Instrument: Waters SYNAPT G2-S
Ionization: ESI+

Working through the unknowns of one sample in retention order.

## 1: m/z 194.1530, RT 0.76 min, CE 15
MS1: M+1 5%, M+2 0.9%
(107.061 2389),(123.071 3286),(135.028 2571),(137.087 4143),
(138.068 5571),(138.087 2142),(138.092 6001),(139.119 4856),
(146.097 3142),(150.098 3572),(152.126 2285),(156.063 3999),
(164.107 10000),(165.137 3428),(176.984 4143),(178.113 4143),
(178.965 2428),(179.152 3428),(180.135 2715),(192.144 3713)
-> Tentative composition C12H20NO+. Much of the strong signal is not assigned to this ion.

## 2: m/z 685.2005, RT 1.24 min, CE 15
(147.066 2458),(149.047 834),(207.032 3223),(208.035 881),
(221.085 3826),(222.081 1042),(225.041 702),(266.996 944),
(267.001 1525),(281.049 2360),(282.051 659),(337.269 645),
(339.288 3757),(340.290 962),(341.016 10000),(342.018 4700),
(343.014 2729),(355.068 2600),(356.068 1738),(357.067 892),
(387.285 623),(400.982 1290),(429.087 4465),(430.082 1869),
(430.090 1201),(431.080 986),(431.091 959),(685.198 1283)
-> Formula: undetermined. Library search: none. The spectrum may be mixed.

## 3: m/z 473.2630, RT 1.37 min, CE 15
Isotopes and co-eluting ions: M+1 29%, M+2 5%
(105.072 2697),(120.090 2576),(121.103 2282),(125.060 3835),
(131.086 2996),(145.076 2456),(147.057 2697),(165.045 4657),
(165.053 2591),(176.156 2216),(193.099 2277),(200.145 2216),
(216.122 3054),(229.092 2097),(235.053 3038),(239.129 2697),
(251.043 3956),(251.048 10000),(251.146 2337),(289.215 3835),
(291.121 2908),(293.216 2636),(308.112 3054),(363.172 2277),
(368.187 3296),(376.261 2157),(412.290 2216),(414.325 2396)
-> By mass alone: 145.076 C9H9N2+, 131.086 C10H11+. Formula: undetermined. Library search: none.

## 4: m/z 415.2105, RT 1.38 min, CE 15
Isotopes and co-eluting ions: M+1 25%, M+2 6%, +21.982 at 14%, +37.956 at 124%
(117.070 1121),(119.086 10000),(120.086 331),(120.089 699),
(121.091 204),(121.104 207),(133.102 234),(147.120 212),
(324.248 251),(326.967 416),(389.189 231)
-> Tentative composition C24H31O6+. (p = 0.58).
Peak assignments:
- 117.070 C9H9+
- 119.086 C9H11+

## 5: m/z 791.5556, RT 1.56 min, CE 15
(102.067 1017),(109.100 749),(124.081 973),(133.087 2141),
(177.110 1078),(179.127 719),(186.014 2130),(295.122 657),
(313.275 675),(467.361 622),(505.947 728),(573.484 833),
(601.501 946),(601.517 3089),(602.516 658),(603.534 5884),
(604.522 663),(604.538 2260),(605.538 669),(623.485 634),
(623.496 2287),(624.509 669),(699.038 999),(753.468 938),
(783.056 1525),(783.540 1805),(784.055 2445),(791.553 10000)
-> Tentative composition C44H81NaO8P+. Another ion of the same compound would help confirm this. (p = 0.71) The spectrum may be mixed.
Peak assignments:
- 179.127 C8H19O4+
- 313.275 C19H37O3+
- 791.553 precursor

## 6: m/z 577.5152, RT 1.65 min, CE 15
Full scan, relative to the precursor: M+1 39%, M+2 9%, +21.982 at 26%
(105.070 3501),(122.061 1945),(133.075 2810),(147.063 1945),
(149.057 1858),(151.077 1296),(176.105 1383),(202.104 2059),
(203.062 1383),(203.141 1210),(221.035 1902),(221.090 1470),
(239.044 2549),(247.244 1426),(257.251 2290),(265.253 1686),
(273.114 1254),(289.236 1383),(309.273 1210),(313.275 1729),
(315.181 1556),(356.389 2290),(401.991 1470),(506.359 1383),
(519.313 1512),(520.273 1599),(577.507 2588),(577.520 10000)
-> Ion formula C37H69O4+; adduct and structure open. This scan alone may not settle the call.

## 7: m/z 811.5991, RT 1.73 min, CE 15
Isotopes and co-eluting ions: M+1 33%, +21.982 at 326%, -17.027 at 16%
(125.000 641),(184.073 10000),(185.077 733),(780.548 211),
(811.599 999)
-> Lipid PC 38:4 (C46H84NO8P, [M+H]+); chains and positions are not fixed. What was isolated is the M+1 isotope of that ion. (p = 0.90)

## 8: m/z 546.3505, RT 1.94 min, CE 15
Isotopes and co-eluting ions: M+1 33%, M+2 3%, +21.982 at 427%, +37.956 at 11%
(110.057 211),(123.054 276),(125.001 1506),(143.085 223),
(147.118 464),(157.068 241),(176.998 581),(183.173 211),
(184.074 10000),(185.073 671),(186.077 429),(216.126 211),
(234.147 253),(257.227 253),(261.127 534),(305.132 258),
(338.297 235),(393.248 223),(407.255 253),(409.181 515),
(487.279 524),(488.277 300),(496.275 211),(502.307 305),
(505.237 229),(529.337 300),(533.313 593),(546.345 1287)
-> A weak lead: LPC 20:3, C28H52NO7P, [M+H]+. This scan alone may not settle the call. (p = 0.68).
Peak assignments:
- 125.001 C2H6O4P+
- 147.118 C11H15+
- 184.074 C5H15NO4P+

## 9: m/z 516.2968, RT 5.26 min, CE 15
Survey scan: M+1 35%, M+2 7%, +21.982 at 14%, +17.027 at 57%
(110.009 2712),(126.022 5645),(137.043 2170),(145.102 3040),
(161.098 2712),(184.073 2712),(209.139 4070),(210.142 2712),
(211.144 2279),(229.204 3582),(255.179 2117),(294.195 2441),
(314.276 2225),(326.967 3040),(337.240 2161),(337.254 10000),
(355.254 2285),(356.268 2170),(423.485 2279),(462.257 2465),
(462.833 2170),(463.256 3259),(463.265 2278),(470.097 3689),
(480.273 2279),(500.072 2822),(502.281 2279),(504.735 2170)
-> Tentative composition C26H46NO7S+.

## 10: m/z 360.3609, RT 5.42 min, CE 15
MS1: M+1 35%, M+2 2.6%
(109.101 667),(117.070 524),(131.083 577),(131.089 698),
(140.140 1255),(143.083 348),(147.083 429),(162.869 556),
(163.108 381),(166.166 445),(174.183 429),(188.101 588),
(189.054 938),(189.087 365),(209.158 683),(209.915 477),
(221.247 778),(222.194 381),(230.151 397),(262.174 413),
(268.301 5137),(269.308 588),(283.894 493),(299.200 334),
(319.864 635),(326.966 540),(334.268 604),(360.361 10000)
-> [M]+ of C25H46N; a weak lead is Cetalkonium, CCCCCCCCCCCCCCCC[N+](C)(C)Cc1ccccc1 or something close to it.

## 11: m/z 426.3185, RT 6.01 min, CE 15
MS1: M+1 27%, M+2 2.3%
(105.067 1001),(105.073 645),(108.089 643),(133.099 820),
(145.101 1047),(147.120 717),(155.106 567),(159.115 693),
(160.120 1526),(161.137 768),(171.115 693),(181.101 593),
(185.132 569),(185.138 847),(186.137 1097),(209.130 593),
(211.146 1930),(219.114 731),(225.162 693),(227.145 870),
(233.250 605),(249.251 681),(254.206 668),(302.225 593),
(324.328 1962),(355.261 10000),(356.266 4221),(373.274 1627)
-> Tentative composition C24H44NO5+.

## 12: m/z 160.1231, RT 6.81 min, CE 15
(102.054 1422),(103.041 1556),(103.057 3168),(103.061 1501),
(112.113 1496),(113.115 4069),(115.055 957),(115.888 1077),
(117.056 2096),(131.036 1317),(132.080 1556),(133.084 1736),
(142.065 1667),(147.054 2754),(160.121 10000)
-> By mass alone: 112.113 C7H14N+. Formula: undetermined. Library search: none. The spectrum may be mixed.

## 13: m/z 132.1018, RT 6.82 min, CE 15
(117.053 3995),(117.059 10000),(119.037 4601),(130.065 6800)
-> Ion formula C6H14NO2+; adduct and structure open. Much of the strong signal is not assigned to this ion. The spectrum may be mixed.

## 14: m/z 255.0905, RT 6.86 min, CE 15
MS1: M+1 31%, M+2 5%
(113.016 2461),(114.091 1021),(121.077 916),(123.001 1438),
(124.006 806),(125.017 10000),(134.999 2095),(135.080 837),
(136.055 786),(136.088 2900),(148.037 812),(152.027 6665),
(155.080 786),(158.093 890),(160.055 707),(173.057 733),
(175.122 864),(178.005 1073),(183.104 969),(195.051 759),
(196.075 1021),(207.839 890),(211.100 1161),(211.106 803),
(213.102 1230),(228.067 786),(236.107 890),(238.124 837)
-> Formula: undetermined. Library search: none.

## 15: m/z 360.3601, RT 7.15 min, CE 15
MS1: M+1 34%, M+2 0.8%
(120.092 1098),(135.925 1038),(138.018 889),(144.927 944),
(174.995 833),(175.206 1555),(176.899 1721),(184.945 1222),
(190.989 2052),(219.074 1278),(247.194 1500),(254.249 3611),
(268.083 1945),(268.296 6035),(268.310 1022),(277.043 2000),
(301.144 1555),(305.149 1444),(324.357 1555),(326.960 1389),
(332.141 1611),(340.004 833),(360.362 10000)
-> Ion formula C25H46N+; adduct and structure open. This scan alone may not settle the call. Much of the strong signal is not assigned to this ion.

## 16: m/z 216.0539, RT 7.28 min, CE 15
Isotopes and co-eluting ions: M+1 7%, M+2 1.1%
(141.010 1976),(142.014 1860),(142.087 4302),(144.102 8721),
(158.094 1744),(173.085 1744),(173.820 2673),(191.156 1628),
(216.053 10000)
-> Formula: undetermined. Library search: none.

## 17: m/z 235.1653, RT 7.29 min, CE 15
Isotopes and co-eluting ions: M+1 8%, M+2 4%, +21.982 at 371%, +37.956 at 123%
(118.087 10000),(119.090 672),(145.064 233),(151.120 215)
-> Tentative composition C10H23N2O4+. (p = 0.52).
Peak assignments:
- 118.087 C5H12NO2+

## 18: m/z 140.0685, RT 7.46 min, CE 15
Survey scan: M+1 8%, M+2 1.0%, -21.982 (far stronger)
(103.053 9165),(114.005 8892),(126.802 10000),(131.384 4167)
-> Tentative composition C5H11NNaO2+. Another ion of the same compound would help confirm this. Much of the strong signal is not assigned to this ion.

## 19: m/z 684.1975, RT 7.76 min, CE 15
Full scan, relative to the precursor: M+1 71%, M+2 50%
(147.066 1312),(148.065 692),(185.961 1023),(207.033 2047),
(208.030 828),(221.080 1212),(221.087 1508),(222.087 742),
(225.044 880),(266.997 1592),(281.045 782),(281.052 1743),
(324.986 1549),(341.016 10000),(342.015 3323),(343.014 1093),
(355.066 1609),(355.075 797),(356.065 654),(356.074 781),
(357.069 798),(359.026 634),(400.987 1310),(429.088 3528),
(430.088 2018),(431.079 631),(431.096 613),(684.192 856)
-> Reads as siloxane background ion. (p = 0.95)
